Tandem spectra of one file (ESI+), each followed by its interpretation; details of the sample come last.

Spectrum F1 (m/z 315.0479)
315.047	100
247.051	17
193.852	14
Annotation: Best ion formula, uncertain: C11H16KO8+. This ion alone may not settle the call.

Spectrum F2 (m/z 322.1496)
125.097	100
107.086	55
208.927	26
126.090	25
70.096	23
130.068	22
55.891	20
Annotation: By mass alone: 125.097 C8H13O+, 107.086 C8H11+. Candidate ion formulas, none certain: C13H24NO8+ (score 0.49, explains 42%). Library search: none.

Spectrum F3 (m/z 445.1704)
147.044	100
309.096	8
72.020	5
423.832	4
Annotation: Best ion formula, uncertain: C20H29O11+. (p = 0.84).
Annotated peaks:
m/z 147.044 C9H7O2+

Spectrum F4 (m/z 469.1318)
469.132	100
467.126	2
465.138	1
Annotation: The ion is C19H26NaO12+. This scan alone may not settle the call.

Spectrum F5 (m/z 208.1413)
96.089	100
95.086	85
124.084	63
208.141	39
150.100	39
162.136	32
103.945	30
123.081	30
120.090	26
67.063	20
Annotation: The ion is C13H19O2+. The selected precursor is its M+1 isotope peak.

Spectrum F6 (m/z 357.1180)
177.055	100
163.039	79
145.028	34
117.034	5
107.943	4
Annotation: Tentatively Feruloyl Hexoside, COc1cc(C=CC(=O)OC2OC(CO)C(O)C(O)C2O)ccc1O or a related isomer (C16H20O9, [M+H]+). (p = 0.61).
Annotated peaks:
m/z 117.034 C8H5O+
m/z 145.028 C9H5O2+
m/z 163.039 C9H7O3+
m/z 177.055 C10H9O3+
Ranked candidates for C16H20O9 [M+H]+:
11% Feruloyl Hexoside, COc1cc(C=CC(=O)OC2OC(CO)C(O)C(O)C2O)ccc1O
3% COc1cc(C=CC(=O)OC(C(O)CO)C(O)C(O)C=O)ccc1O
86% not listed

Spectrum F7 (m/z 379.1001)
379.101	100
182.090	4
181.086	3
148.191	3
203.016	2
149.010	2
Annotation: The ion is C16H20NaO9+. This scan alone may not settle the call.

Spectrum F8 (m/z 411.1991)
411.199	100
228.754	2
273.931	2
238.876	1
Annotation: The ion is C19H32NaO8+. This ion alone may not settle the call.

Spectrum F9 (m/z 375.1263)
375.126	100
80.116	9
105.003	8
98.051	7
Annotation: The ion is C14H24NaO10+. This ion alone may not settle the call.

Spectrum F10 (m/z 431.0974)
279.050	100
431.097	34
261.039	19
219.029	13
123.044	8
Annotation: Likely formula C21H18O10 ([M+H]+, ion C21H19O10+). (p = 0.83).
Annotated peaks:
m/z 123.044 C7H7O2+
m/z 219.029 C11H7O5+
m/z 261.039 C13H9O6+
m/z 279.050 C13H11O7+
m/z 431.097 precursor

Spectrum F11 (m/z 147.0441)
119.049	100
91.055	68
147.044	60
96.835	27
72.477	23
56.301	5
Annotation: The ion is C9H7O2+. May be an in-source fragment. (p = 1.00).
Annotated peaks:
m/z 91.055 C7H7+ (C2O2 lost)
m/z 119.049 C8H7O+ (CO lost)
m/z 147.044 precursor

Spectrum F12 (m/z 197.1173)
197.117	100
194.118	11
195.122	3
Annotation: The ion is C11H17O3+. This scan alone may not settle the call.

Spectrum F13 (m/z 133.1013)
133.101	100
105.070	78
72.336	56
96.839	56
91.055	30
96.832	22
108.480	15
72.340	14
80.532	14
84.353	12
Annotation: The ion is C10H13+.

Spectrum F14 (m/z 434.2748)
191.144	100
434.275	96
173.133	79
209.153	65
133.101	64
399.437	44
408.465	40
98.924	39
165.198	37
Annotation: Best ion formula, uncertain: C21H40NO8+. (p = 0.80).
Annotated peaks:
m/z 133.101 C10H13+
m/z 173.133 C13H17+
m/z 191.144 C13H19O+
m/z 434.275 precursor

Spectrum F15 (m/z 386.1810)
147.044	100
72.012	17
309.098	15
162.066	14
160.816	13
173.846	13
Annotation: Best ion formula, uncertain: C18H28NO8+. (p = 0.72).
Annotated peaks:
m/z 147.044 C9H7O2+
m/z 309.098 C15H17O7+ (C3H11NO lost)

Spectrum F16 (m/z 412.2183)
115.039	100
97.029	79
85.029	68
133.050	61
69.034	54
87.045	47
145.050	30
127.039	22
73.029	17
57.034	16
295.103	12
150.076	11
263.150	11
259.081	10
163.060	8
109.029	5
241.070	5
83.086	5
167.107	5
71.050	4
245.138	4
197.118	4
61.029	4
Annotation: Tentatively CC(C)=CCCOC1OC(COC2OCC(O)(CO)C2O)C(O)C(O)C1O or a related isomer (C17H30O10, [M+NH4]+). Class: Fatty Acyls. (p = 0.52).
Annotated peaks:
m/z 57.034 C3H5O+
m/z 61.029 C2H5O2+
m/z 69.034 C4H5O+
m/z 71.050 C4H7O+
m/z 73.029 C3H5O2+
m/z 83.086 C6H11+
m/z 85.029 C4H5O2+
m/z 87.045 C4H7O2+
m/z 97.029 C5H5O2+
m/z 109.029 C6H5O2+
m/z 115.039 C5H7O3+
m/z 127.039 C6H7O3+
m/z 133.050 C5H9O4+
m/z 145.050 C6H9O4+
m/z 150.076 C5H12NO4+
m/z 163.060 C6H11O5+
m/z 167.107 C10H15O2+
m/z 197.118 C11H17O3+
m/z 245.138 C12H21O5+
m/z 263.150 C12H23O6+
m/z 295.103 C11H19O9+

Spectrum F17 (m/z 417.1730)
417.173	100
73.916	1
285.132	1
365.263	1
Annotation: The ion is C17H30NaO10+. This ion alone may not settle the call.

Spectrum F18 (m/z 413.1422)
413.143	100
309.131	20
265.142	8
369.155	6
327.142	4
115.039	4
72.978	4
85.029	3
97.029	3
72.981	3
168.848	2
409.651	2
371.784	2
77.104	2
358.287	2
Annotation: Best ion formula, uncertain: C17H26NaO10+. (p = 0.56).
Annotated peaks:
m/z 85.029 C4H5O2+
m/z 97.029 C5H5O2+
m/z 115.039 C5H7O3+
m/z 265.142 C13H22NaO4+
m/z 309.131 C14H22NaO6+
m/z 327.142 C14H24NaO7+ (C3H2O3 lost)
m/z 413.143 precursor

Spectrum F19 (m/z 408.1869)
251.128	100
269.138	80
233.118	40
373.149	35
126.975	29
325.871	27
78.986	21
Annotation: Candidate ion formulas, none certain: C17H30NO10+ (score 0.67, explains 67%). The first would be C17H26O10 as [M+NH4]+. If C17H30NO10+: main product ions: 373.149 C17H25O9+, 269.138 C14H21O5+, 251.128 C14H19O4+, 233.118 C14H17O3+. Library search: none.
